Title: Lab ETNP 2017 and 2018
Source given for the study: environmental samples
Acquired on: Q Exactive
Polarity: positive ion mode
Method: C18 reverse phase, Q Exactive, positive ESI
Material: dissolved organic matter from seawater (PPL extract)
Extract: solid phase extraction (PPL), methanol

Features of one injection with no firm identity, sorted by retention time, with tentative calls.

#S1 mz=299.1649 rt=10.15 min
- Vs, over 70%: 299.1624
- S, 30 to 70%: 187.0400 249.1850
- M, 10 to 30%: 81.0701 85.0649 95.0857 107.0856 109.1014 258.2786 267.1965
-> Fragments with one fitting formula: 109.1014 C8H13+, 107.0856 C8H11+, 95.0857 C7H11+, 85.0649 C5H9O+, 81.0701 C6H9+.

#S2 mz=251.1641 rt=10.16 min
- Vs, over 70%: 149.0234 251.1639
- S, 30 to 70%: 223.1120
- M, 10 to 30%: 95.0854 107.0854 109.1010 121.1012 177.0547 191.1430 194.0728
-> Likely formula C15H22O3 ([M+H]+, ion C15H23O3+).
Fragment ions: 95.0854 = C7H11+; 107.0854 = C8H11+; 109.1010 = C8H13+; 121.1012 = C9H13+; 191.1430 = C13H19O+ (loss of C2H4O2); 251.1639 = C15H23O3+ precursor

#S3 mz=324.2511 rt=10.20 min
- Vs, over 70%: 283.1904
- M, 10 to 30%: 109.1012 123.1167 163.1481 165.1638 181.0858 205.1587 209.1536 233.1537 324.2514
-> Tentative composition C17H35NNaO3+. Another ion of the same compound would help confirm this. Some main peaks are unassigned, so the spectrum may be mixed.
